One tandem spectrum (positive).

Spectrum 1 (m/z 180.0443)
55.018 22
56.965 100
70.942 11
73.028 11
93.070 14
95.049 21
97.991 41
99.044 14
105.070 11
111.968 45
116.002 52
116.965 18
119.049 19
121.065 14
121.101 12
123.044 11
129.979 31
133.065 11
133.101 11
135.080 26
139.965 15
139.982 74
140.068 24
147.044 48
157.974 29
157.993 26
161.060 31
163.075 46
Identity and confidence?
Small ions: 105.070 C8H9+, 73.028 C3H5O2+, 55.018 C3H3O+. Observed at 137 s.

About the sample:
Source given for the study: built environment
Mass spectrometer: Q Exactive
Preparation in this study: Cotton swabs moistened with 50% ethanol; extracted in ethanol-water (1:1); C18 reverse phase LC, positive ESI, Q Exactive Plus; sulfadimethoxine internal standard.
Extract: 50% ethanol
Material: whiteboard surface swab
Setting: research building
Method: C18 positive ESI Q Exactive Plus
Surface location: 2nd floor west lounge
Project: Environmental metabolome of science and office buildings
